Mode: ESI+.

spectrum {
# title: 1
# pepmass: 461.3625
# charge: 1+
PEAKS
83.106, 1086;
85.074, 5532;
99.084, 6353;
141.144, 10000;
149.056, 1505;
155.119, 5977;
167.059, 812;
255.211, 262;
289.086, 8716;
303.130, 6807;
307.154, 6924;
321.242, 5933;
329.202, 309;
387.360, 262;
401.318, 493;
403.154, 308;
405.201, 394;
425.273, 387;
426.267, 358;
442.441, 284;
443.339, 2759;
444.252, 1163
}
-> Tentative composition C29H49O4+. A better scan would help confirm this. Some main peaks are unassigned, so the spectrum may be mixed. RT = 16.3 min

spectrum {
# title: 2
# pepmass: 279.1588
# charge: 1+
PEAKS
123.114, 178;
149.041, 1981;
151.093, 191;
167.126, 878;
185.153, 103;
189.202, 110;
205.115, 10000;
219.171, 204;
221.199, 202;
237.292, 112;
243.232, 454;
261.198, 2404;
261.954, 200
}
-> Ion formula C16H23O4+; adduct and structure open. A better scan would help confirm this. Some main peaks are unassigned, so the spectrum may be mixed. RT = 16.7 min

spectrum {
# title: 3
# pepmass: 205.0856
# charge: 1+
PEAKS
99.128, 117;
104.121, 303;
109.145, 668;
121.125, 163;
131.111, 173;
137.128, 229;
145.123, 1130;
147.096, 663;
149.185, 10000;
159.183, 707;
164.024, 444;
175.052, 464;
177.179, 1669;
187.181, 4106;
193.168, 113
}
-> Tentative composition C12H13O3+. Possibly formed in the source. Some main peaks are unassigned, so the spectrum may be mixed. RT = 16.4 min

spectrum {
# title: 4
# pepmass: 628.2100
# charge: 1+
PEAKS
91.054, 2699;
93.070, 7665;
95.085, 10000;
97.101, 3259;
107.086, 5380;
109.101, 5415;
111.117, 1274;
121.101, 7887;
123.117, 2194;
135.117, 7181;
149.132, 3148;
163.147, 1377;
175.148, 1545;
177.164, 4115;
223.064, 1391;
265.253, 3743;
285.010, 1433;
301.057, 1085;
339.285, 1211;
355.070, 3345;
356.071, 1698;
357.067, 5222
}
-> By mass alone: 149.132 C11H17+, 135.117 C10H15+, 123.117 C9H15+, 121.101 C9H13+, 109.101 C8H13+, 107.086 C8H11+, 97.101 C7H13+, 95.085 C7H11+, 93.070 C7H9+, 91.054 C7H7+. No confident formula. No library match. RT = 16.5 min

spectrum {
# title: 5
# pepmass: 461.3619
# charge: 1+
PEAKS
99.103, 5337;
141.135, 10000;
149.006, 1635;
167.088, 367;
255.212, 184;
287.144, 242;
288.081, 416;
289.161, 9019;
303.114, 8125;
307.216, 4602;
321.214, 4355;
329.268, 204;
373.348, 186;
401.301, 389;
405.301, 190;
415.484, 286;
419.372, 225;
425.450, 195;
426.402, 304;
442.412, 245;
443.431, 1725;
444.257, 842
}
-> Ion formula C29H49O4+; adduct and structure open. A better scan would help confirm this. Some main peaks are unassigned, so the spectrum may be mixed. RT = 16.6 min

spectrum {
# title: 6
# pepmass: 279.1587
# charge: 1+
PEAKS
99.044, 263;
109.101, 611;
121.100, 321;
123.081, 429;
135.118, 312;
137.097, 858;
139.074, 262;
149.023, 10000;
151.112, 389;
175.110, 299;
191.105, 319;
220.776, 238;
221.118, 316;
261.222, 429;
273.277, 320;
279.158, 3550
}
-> Likely formula C16H22O4 ([M+H]+, ion C16H23O4+). Likely class: Benzene and substituted derivatives. Confidence 0.95. RT = 16.2 min.
Fragment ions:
- 109.101 C8H13+ (loss of C8H10O4)
- 123.081 C8H11O+ (loss of C8H12O3)
- 137.097 C9H13O+ (loss of C7H10O3)
- 149.023 C8H5O3+ (loss of C8H18O)
- 279.158 C16H23O4+ (precursor)
Chance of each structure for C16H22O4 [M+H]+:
- Dibutyl phthalate, CCCCOC(=O)c1ccccc1C(=O)OCCCC, p=30%
- Diisobutyl phthalate, CC(C)COC(=O)c1ccccc1C(=O)OCC(C)C, p=7%
- MEHP, CCCCC(CC)COC(=O)c1ccccc1C(=O)O, p=5%
- something else, p=58%

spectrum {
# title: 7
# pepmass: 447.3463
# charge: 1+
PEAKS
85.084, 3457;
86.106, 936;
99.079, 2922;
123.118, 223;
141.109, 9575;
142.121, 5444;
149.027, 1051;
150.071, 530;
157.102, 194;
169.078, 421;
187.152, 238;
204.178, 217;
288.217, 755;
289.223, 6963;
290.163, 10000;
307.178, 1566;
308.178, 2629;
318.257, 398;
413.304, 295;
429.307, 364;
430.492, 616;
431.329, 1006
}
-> Tentative composition C28H47O4+. Some main peaks are unassigned, so the spectrum may be mixed. RT = 16.3 min

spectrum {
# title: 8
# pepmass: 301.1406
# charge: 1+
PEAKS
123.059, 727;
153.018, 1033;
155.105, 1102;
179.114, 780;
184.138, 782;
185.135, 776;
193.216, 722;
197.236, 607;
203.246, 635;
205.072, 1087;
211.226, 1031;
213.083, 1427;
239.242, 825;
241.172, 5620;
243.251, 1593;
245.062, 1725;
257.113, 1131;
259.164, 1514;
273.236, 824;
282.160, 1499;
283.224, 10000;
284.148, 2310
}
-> Tentative composition C16H22NaO4+. Some main peaks are unassigned, so the spectrum may be mixed. RT = 16.5 min

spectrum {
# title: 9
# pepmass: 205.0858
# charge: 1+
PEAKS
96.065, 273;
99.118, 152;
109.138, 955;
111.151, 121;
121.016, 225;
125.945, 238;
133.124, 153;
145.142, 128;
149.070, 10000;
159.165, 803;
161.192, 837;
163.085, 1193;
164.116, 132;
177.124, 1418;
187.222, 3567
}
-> Tentative composition C12H13O3+. A better scan would help confirm this. Some main peaks are unassigned, so the spectrum may be mixed. RT = 15.9 min

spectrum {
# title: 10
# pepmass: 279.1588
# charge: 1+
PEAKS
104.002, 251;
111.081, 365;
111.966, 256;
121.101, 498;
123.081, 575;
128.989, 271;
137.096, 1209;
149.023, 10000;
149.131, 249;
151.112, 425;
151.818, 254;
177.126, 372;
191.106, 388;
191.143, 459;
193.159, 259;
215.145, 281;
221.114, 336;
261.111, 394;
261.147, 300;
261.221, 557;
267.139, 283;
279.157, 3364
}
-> Likely formula C16H22O4 ([M+H]+, ion C16H23O4+). Confidence 0.89. RT = 16.7 min.
Fragment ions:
- 121.101 C9H13+ (loss of C7H10O4)
- 123.081 C8H11O+ (loss of C8H12O3)
- 137.096 C9H13O+ (loss of C7H10O3)
- 149.023 C8H5O3+ (loss of C8H18O)
- 151.112 C10H15O+ (loss of C6H8O3)
- 191.143 C13H19O+ (loss of C3H4O3)
- 279.157 C16H23O4+ (precursor)
Chance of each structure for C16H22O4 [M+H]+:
- Dibutyl phthalate, CCCCOC(=O)c1ccccc1C(=O)OCCCC, p=14%
- Octyl hydrogen phthalate, CCCCCCCCOC(=O)c1ccccc1C(=O)O, p=5%
- Diisobutyl phthalate, CC(C)COC(=O)c1ccccc1C(=O)OCC(C)C, p=4%
- something else, p=77%

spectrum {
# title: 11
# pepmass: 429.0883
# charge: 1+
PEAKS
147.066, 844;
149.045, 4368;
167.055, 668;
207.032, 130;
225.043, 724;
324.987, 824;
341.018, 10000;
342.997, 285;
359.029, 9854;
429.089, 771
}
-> Likely siloxane background ion. Confidence 0.95. RT = 16.7 min

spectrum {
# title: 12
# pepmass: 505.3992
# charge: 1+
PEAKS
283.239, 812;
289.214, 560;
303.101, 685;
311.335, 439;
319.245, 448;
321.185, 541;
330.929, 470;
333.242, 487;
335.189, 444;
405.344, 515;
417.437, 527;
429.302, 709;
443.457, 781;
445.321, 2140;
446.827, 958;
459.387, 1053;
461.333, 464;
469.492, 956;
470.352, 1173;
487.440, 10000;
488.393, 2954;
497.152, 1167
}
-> Tentative composition C30H53N2O4+. A better scan would help confirm this. Some main peaks are unassigned, so the spectrum may be mixed. RT = 15.9 min

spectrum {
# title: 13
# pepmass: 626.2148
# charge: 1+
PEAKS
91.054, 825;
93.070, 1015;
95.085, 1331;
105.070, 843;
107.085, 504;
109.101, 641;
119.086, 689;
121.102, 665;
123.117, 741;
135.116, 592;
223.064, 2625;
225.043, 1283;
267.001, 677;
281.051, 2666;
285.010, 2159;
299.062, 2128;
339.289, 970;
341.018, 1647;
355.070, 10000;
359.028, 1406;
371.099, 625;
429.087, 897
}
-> By mass alone: 135.116 C10H15+, 123.117 C9H15+, 119.086 C9H11+, 109.101 C8H13+, 107.085 C8H11+, 105.070 C8H9+, 95.085 C7H11+, 93.070 C7H9+, 91.054 C7H7+. No confident formula. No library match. RT = 16.5 min

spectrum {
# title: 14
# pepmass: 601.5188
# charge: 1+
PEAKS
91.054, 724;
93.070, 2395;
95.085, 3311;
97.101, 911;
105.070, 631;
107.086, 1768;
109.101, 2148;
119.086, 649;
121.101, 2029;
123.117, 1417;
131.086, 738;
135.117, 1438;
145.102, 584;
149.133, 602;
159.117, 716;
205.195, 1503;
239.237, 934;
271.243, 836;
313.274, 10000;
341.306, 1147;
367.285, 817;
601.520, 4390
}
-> Tentative composition C39H69O4+. RT = 16.7 min.
Fragment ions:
- 91.054 C7H7+
- 93.070 C7H9+
- 95.085 C7H11+
- 97.101 C7H13+
- 105.070 C8H9+
- 107.086 C8H11+
- 109.101 C8H13+
- 119.086 C9H11+
- 121.101 C9H13+
- 123.117 C9H15+
- 131.086 C10H11+
- 135.117 C10H15+
- 145.102 C11H13+
- 149.133 C11H17+
- 159.117 C12H15+
- 205.195 C15H25+
- 239.237 C16H31O+
- 271.243 C20H31+
- 313.274 C19H37O3+
- 341.306 C21H41O3+
- 367.285 C22H39O4+
- 601.520 C39H69O4+ (precursor)

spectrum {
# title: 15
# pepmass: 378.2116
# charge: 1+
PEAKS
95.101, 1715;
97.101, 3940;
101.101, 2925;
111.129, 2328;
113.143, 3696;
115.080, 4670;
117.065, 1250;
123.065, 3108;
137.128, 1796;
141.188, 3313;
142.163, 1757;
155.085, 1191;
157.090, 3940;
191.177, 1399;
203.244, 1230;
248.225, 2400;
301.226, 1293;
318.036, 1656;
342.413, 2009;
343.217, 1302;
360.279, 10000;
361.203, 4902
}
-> By mass alone: 155.085 C12H11+, 123.065 C4H11O4+, 97.101 C7H13+. No confident formula. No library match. RT = 16.1 min

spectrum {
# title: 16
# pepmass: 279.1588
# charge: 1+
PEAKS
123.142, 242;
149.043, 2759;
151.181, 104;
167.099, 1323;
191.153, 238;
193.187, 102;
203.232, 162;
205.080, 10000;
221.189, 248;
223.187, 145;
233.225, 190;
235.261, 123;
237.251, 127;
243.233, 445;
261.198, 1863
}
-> Tentative composition C16H23O4+. A better scan would help confirm this. Some main peaks are unassigned, so the spectrum may be mixed. RT = 16.3 min

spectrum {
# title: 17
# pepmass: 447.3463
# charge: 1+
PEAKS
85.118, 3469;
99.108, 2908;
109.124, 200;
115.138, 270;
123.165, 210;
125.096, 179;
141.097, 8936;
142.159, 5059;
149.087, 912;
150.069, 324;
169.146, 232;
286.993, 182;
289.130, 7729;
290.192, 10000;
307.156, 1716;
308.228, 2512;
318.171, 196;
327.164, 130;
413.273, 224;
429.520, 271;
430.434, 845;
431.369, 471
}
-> Tentative composition C28H47O4+. A better scan would help confirm this. Some main peaks are unassigned, so the spectrum may be mixed. RT = 16.2 min

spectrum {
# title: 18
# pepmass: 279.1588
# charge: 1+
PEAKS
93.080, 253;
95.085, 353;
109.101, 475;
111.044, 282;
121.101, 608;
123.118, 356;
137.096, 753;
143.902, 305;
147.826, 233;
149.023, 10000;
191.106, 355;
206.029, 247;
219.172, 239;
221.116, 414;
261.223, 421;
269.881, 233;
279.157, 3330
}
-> [M+H]+ of C16H22O4; a weak lead is Dibutyl phthalate, CCCCOC(=O)c1ccccc1C(=O)OCCCC or something close to it. Confidence 0.50. RT = 16.3 min.
Fragment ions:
- 109.101 C8H13+ (loss of C8H10O4)
- 121.101 C9H13+ (loss of C7H10O4)
- 137.096 C9H13O+ (loss of C7H10O3)
- 149.023 C8H5O3+ (loss of C8H18O)
- 279.157 C16H23O4+ (precursor)
Chance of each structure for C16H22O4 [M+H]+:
- Dibutyl phthalate, CCCCOC(=O)c1ccccc1C(=O)OCCCC, p=50%
- Diisobutyl phthalate, CC(C)COC(=O)c1ccccc1C(=O)OCC(C)C, p=7%
- MEHP, CCCCC(CC)COC(=O)c1ccccc1C(=O)O, p=5%
- something else, p=38%

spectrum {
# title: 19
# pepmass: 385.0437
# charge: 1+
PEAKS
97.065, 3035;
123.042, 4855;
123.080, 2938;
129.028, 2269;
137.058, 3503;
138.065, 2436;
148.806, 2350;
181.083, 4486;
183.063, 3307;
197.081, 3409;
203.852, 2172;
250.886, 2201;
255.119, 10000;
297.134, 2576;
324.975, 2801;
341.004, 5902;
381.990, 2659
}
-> By mass alone: 123.080 C8H11O+, 97.065 C6H9O+. No confident formula. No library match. RT = 16.7 min

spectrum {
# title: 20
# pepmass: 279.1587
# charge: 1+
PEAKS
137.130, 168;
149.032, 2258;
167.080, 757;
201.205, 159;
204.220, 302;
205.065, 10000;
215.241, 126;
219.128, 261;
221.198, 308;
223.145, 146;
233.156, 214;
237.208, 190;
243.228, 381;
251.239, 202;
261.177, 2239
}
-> Ion formula C16H23O4+; adduct and structure open. A better scan would help confirm this. Some main peaks are unassigned, so the spectrum may be mixed. RT = 16.2 min

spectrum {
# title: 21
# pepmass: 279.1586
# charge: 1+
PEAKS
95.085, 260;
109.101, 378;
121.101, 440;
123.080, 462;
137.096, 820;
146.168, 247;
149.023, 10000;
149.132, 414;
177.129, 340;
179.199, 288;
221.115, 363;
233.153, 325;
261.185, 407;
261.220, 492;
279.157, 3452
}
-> Likely formula C16H22O4 ([M+H]+, ion C16H23O4+). Likely class: Benzene and substituted derivatives. Confidence 0.96. RT = 16.5 min.
Fragment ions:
- 121.101 C9H13+ (loss of C7H10O4)
- 123.080 C8H11O+ (loss of C8H12O3)
- 137.096 C9H13O+ (loss of C7H10O3)
- 149.023 C8H5O3+ (loss of C8H18O)
- 149.132 C11H17+ (loss of C5H6O4)
- 279.157 C16H23O4+ (precursor)
Chance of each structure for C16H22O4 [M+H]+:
- Dibutyl phthalate, CCCCOC(=O)c1ccccc1C(=O)OCCCC, p=30%
- Diisobutyl phthalate, CC(C)COC(=O)c1ccccc1C(=O)OCC(C)C, p=7%
- MEHP, CCCCC(CC)COC(=O)c1ccccc1C(=O)O, p=5%
- something else, p=58%

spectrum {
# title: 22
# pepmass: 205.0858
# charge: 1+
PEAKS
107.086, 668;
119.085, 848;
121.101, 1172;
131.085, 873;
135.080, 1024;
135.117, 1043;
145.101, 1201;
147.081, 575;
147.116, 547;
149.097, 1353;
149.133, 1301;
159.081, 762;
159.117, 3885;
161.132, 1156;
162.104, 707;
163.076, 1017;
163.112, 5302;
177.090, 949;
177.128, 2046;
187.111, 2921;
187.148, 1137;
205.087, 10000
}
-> Tentative composition C12H13O3+. A better scan would help confirm this. RT = 15.9 min

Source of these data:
Source: Homo sapiens
Instrument: LTQ Orbitrap Velos
Study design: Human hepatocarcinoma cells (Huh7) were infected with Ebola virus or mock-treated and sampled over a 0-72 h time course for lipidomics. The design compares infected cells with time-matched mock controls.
Material: hepatocarcinoma cell line cells
Method: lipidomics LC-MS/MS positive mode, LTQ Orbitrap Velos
Time: 24 h
Treatment: mock infection (no virus)
Extract: chloroform/methanol lipid phase (MPLEx)
Study: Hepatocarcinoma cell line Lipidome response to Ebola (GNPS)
Keywords: omics, lipidomics, Ebola
MassIVE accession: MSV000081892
